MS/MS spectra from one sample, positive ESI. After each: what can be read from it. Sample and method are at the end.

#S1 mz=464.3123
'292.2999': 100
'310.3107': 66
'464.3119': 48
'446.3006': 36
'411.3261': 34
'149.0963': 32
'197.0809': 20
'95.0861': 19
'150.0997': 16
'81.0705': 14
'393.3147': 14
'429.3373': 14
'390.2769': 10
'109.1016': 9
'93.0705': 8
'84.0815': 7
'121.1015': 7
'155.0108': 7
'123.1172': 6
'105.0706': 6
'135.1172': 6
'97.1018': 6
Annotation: Tentatively the lipid LPE O-18:2 (C23H46NO6P, [M+H]+). Eluted at 9.5 min.
Assigned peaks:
  464.3119 C23H47NO6P+ precursor
  393.3147 C21H46O4P+ (loss of C2HNO2)
  390.2769 C20H41NO4P+ (loss of C3H6O2)
  310.3107 C20H40NO+
  292.2999 C20H38N+
  155.0108 C3H8O5P+
  149.0963 C10H13O+
  135.1172 C10H15+
  123.1172 C9H15+
  121.1015 C9H13+
  109.1016 C8H13+
  105.0706 C8H9+
  97.1018 C7H13+
  95.0861 C7H11+
  93.0705 C7H9+
  84.0815 C5H10N+
  81.0705 C6H9+

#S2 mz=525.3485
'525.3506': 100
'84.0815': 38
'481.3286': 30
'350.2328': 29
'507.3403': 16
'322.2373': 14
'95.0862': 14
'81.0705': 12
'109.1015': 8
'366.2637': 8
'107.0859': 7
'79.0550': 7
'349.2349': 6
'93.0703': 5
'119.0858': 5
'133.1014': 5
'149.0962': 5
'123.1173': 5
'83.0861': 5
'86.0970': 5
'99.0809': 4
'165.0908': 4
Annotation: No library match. No confident formula. Losses from the precursor: H2O to 507.3403. Fragments with one fitting formula: 133.1014 C10H13+, 123.1173 C9H15+, 119.0858 C9H11+, 109.1015 C8H13+, 107.0859 C8H11+, 99.0809 C6H11O+, 95.0862 C7H11+, 93.0703 C7H9+, 86.0970 C5H12N+, 84.0815 C5H10N+, 83.0861 C6H11+, 81.0705 C6H9+, 79.0550 C6H7+. Possible markers: 84.0815 (lysine or pipecolate immonium). Eluted at 8.9 min.

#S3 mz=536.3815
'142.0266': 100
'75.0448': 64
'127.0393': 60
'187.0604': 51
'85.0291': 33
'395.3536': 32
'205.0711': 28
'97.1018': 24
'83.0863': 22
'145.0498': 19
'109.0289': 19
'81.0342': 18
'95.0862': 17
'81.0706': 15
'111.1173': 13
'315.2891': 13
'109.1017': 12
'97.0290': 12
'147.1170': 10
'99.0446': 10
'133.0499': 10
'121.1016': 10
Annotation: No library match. No confident formula. Fragments with one fitting formula: 147.1170 C11H15+, 127.0393 C6H7O3+, 121.1016 C9H13+, 111.1173 C8H15+, 109.1017 C8H13+, 109.0289 C6H5O2+, 99.0446 C5H7O2+, 97.1018 C7H13+, 97.0290 C5H5O2+, 95.0862 C7H11+, 85.0291 C4H5O2+, 83.0863 C6H11+, 81.0706 C6H9+, 81.0342 C5H5O+, 75.0448 C3H7O2+. Eluted at 10.1 min.

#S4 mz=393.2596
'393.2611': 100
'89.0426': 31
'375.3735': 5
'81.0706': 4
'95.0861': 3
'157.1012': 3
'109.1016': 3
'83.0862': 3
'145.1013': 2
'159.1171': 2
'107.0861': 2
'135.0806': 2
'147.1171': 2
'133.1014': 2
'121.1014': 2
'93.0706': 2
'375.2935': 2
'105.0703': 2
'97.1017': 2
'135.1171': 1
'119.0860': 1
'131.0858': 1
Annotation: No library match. No confident formula. Fragments with one fitting formula: 159.1171 C12H15+, 157.1012 C12H13+, 147.1171 C11H15+, 145.1013 C11H13+, 135.0806 C9H11O+, 133.1014 C10H13+, 121.1014 C9H13+, 109.1016 C8H13+, 107.0861 C8H11+, 95.0861 C7H11+, 93.0706 C7H9+, 83.0862 C6H11+, 81.0706 C6H9+. Eluted at 9.9 min.

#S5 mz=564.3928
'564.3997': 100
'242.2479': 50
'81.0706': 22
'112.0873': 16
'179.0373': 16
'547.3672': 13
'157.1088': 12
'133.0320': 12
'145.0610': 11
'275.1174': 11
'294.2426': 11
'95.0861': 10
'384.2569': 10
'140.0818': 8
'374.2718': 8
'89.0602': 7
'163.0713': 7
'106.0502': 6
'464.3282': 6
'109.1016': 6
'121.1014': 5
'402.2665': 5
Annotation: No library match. No confident formula. Losses from the precursor: NH3 to 547.3672. Fragments with one fitting formula: 157.1088 C6H13N4O+, 145.0610 C5H9N2O3+, 140.0818 C6H10N3O+, 121.1014 C9H13+, 109.1016 C8H13+, 106.0502 C3H8NO3+, 95.0861 C7H11+, 89.0602 C4H9O2+, 81.0706 C6H9+. Eluted at 8.8 min.

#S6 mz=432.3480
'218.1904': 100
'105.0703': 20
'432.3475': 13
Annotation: Ion formula probably C27H46NO3+. Eluted at 9.0 min.
Ranked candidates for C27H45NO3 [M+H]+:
  0.07 CC1CCC2C(C)C3CCC4(O)C(CC5C4CC(O)C4CC(O)CCC45C)C3CN2C1
  0.04 CC1CCC2C(C)C3CCC(C4CC(O)C5CC(O)CCC5(C)C4C)CC3C(=O)N2C1
  0.03 Peimine, CC1CCC2N(C1)CC1C3CC4C(CC(O)C5CC(O)CCC54C)C3CCC1C2(C)O
  0.86 none of these
Assigned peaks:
  432.3475 C27H46NO3+ precursor
  218.1904 C15H24N+
  105.0703 C8H9+

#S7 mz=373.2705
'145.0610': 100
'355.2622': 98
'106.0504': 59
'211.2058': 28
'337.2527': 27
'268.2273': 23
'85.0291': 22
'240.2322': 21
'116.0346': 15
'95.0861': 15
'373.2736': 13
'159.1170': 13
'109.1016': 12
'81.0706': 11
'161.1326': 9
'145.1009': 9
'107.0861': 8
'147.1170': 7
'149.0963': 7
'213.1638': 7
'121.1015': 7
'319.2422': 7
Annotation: [M+H]+ of C19H36N2O5; a weak lead is CCCCCCCCCCCCCC(=O)NCC(=O)NC(CO)C(=O)O or something close to it. Class: Carboxylic acids and derivatives. Eluted at 9.0 min.
Ranked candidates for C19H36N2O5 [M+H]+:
  0.64 CCCCCCCCCCCCCC(=O)NCC(=O)NC(CO)C(=O)O
  0.36 none of these
Assigned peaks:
  373.2736 C19H37N2O5+ precursor
  268.2273 C16H30NO2+
  240.2322 C15H30NO+
  213.1638 C16H21+
  211.2058 C14H27O+
  161.1326 C12H17+
  159.1170 C12H15+
  149.0963 C10H13O+
  147.1170 C11H15+
  145.1009 C11H13+
  145.0610 C5H9N2O3+
  121.1015 C9H13+
  116.0346 C4H6NO3+
  109.1016 C8H13+
  107.0861 C8H11+
  106.0504 C3H8NO3+
  95.0861 C7H11+
  85.0291 C4H5O2+
  81.0706 C6H9+

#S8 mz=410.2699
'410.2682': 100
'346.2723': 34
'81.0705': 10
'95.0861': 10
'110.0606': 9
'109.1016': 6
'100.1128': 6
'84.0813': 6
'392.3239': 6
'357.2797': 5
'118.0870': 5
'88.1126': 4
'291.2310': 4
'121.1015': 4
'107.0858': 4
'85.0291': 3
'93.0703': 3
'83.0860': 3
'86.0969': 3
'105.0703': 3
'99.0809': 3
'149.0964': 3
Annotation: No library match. No confident formula. Fragments with one fitting formula: 149.0964 C10H13O+, 121.1015 C9H13+, 118.0870 C5H12NO2+, 110.0606 C6H8NO+, 109.1016 C8H13+, 107.0858 C8H11+, 105.0703 C8H9+, 100.1128 C6H14N+, 99.0809 C6H11O+, 95.0861 C7H11+, 93.0703 C7H9+, 88.1126 C5H14N+, 86.0969 C5H12N+, 85.0291 C4H5O2+, 84.0813 C5H10N+, 83.0860 C6H11+, 81.0705 C6H9+. Possible markers: 84.0813 (lysine or pipecolate immonium). Eluted at 9.1 min.

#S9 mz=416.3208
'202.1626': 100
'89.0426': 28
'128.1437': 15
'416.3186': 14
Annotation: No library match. Formula candidates: C23H46NO3S+ (100% of fragment height). If right, neutral C23H45NO3S, [M+H]+. Under C23H46NO3S+: main product ions: 202.1626 C11H24NS+, 128.1437 C8H18N+, 89.0426 C4H9S+. Eluted at 8.5 min.

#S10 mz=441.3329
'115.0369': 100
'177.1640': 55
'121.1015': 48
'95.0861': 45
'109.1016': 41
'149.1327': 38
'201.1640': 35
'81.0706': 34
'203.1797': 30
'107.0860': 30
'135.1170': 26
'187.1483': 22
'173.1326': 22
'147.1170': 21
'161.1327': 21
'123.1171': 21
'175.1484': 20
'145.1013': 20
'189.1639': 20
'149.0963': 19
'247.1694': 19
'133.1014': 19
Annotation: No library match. No confident formula. Fragments with one fitting formula: 173.1326 C13H17+, 161.1327 C12H17+, 149.1327 C11H17+, 149.0963 C10H13O+, 147.1170 C11H15+, 145.1013 C11H13+, 135.1170 C10H15+, 133.1014 C10H13+, 123.1171 C9H15+, 121.1015 C9H13+, 109.1016 C8H13+, 107.0860 C8H11+, 95.0861 C7H11+, 81.0706 C6H9+. Eluted at 9.5 min.

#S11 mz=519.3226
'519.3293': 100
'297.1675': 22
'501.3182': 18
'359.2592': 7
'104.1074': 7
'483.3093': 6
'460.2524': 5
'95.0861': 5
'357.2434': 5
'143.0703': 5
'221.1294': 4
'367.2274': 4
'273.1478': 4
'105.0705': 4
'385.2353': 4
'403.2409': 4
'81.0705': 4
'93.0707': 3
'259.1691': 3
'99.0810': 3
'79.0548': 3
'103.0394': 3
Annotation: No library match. No confident formula. Fragments with one fitting formula: 105.0705 C8H9+, 104.1074 C5H14NO+, 103.0394 C4H7O3+, 99.0810 C6H11O+, 95.0861 C7H11+, 93.0707 C7H9+, 81.0705 C6H9+, 79.0548 C6H7+. Possible markers: 104.1074 (choline). Eluted at 9.2 min.

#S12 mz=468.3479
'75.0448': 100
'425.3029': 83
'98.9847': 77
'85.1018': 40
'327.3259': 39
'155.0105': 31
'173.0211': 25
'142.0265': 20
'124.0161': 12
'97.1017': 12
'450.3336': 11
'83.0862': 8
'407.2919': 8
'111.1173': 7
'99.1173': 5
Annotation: Tentatively the lipid LPE O-18:0 (C23H50NO6P, [M+H]+). Eluted at 9.7 min.
Assigned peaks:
  450.3336 C23H49NO5P+ (loss of H2O)
  425.3029 C21H46O6P+ (loss of C2H5N)
  407.2919 C21H44O5P+ (loss of C2H7NO)
  327.3259 C21H43O2+
  173.0211 C3H10O6P+
  155.0105 C3H8O5P+
  142.0265 C2H9NO4P+
  124.0161 C2H7NO3P+
  111.1173 C8H15+
  99.1173 C7H15+
  98.9847 H4O4P+
  97.1017 C7H13+
  85.1018 C6H13+
  83.0862 C6H11+
  75.0448 C3H7O2+

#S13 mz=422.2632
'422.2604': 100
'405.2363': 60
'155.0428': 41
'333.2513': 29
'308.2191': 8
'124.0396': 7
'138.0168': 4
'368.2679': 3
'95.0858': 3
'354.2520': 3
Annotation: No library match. Formula candidates: C20H37N3NaO5+ (92% of fragment height). If right, neutral C20H37N3O5, [M+Na]+. Under C20H37N3NaO5+: assigned ions: 405.2363 C20H34N2NaO5+, 333.2513 C18H34N2NaO2+, 155.0428 C4H8N2NaO3+, 138.0168 C4H5NNaO3+, 124.0396 C6H6NO2+, 95.0858 C7H11+. Losses from the precursor: NH3 to 405.2363. Eluted at 8.8 min.

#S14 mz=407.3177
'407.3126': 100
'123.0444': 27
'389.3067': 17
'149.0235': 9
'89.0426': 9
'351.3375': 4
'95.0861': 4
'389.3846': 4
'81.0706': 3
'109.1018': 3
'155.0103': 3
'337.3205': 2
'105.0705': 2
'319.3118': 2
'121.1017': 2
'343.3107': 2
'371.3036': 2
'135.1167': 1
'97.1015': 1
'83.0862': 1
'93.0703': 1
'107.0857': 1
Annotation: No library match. No confident formula. Losses from the precursor: H2O to 389.3067. Fragments with one fitting formula: 135.1167 C10H15+, 123.0444 C7H7O2+, 121.1017 C9H13+, 109.1018 C8H13+, 105.0705 C8H9+, 95.0861 C7H11+, 81.0706 C6H9+. Eluted at 10.1 min.

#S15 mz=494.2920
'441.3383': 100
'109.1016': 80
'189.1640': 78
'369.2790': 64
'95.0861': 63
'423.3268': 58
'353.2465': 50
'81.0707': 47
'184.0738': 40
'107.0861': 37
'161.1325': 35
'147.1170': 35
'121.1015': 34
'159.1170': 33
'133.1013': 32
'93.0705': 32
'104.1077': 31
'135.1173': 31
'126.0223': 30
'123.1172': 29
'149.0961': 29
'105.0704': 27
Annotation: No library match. No confident formula. Fragments with one fitting formula: 161.1325 C12H17+, 159.1170 C12H15+, 147.1170 C11H15+, 135.1173 C10H15+, 133.1013 C10H13+, 123.1172 C9H15+, 121.1015 C9H13+, 109.1016 C8H13+, 107.0861 C8H11+, 105.0704 C8H9+, 104.1077 C5H14NO+, 95.0861 C7H11+, 93.0705 C7H9+, 81.0707 C6H9+. Possible markers: 104.1077 (choline). Eluted at 8.9 min.

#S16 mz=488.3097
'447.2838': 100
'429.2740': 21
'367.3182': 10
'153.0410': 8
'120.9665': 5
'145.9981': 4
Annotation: Tentatively the lipid LPE O-18:1 (C23H48NO6P, [M+Na]+). A better scan would help confirm this. Eluted at 9.8 min.
Assigned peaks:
  447.2838 C21H45NaO6P+ (loss of C2H3N)
  429.2740 C21H43NaO5P+ (loss of C2H5NO)
  367.3182 C21H44NaO3+
  145.9981 C2H6NNaO3P+

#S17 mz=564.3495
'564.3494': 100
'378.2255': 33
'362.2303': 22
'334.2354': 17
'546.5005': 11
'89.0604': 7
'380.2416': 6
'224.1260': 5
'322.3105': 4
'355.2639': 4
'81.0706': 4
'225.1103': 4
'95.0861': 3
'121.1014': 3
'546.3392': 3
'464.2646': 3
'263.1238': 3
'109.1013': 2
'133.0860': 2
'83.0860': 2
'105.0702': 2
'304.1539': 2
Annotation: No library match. Formula candidates: C26H50N3O10+ (93% of fragment height). Fragments with one fitting formula: 121.1014 C9H13+, 109.1013 C8H13+, 105.0702 C8H9+, 95.0861 C7H11+, 89.0604 C4H9O2+, 83.0860 C6H11+, 81.0706 C6H9+. Possible markers: 89.0604 (polyethylene glycol unit). Eluted at 9.8 min.

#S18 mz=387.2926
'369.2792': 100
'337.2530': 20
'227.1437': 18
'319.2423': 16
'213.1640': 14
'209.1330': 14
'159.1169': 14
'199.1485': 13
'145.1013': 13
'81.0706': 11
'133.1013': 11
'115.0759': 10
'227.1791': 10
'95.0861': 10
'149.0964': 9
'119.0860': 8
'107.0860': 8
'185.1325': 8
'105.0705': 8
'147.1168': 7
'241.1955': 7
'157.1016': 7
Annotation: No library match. No confident formula. Fragments with one fitting formula: 159.1169 C12H15+, 157.1016 C12H13+, 149.0964 C10H13O+, 147.1168 C11H15+, 145.1013 C11H13+, 133.1013 C10H13+, 119.0860 C9H11+, 115.0759 C6H11O2+, 107.0860 C8H11+, 105.0705 C8H9+, 95.0861 C7H11+, 81.0706 C6H9+. Eluted at 8.5 min.

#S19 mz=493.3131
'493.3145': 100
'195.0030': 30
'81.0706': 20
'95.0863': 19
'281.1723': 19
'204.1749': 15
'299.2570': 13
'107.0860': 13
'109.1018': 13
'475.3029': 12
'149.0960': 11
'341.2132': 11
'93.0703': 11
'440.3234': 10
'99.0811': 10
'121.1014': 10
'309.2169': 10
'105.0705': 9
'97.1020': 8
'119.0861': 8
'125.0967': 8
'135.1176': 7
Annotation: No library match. No confident formula. Losses from the precursor: H2O to 475.3029. Fragments with one fitting formula: 135.1176 C10H15+, 125.0967 C8H13O+, 121.1014 C9H13+, 119.0861 C9H11+, 109.1018 C8H13+, 107.0860 C8H11+, 105.0705 C8H9+, 99.0811 C6H11O+, 97.1020 C7H13+, 95.0863 C7H11+, 93.0703 C7H9+, 81.0706 C6H9+. Eluted at 8.8 min.

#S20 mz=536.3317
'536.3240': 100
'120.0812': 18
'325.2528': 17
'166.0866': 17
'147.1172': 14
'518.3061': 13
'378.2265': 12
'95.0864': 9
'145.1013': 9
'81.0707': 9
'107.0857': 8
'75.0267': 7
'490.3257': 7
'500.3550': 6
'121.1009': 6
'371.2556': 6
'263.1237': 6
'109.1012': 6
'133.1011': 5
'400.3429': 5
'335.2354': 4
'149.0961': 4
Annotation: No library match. No confident formula. Losses from the precursor: HCl to 500.3550, CH2O2 to 490.3257. Fragments with one fitting formula: 147.1172 C11H15+, 145.1013 C11H13+, 133.1011 C10H13+, 121.1009 C9H13+, 120.0812 C8H10N+, 109.1012 C8H13+, 107.0857 C8H11+, 95.0864 C7H11+, 81.0707 C6H9+. Possible markers: 120.0812 (phenylalanine immonium). Eluted at 8.8 min.

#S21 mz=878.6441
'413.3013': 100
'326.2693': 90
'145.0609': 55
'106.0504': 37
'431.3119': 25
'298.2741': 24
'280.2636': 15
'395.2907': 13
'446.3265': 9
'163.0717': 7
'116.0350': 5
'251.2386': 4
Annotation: Ion formula probably C44H88N5O12+. This ion alone may not settle the call. Eluted at 9.3 min.
Assigned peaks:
  431.3119 C22H43N2O6+
  413.3013 C22H41N2O5+
  395.2907 C22H39N2O4+
  326.2693 C19H36NO3+
  298.2741 C18H36NO2+
  280.2636 C18H34NO+
  251.2386 C17H31O+
  163.0717 C5H11N2O4+
  145.0609 C5H9N2O3+
  116.0350 C4H6NO3+
  106.0504 C3H8NO3+

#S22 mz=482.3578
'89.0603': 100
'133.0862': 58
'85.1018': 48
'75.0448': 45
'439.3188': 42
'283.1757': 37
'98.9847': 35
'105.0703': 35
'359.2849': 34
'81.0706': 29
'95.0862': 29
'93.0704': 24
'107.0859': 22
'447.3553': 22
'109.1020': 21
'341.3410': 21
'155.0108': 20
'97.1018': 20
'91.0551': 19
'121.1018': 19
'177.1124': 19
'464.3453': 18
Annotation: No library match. No confident formula. Fragments with one fitting formula: 133.0862 C6H13O3+, 121.1018 C9H13+, 109.1020 C8H13+, 107.0859 C8H11+, 105.0703 C8H9+, 97.1018 C7H13+, 95.0862 C7H11+, 93.0704 C7H9+, 91.0551 C7H7+, 89.0603 C4H9O2+, 85.1018 C6H13+, 81.0706 C6H9+, 75.0448 C3H7O2+. Possible markers: 133.0862 (polyethylene glycol unit), 91.0551 (benzyl or tropylium), 89.0603 (polyethylene glycol unit). Eluted at 10.0 min.

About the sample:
Species: Mus musculus
Acquired on: Q Exactive
Study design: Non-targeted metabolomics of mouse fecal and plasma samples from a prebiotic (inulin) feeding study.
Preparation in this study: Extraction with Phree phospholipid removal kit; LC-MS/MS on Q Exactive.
Material: feces
Extract: Phree phospholipid removal kit
Treatment: inulin prebiotic
Dataset: Plasma and Fecal Samples
Keywords: metabolomics, plasma
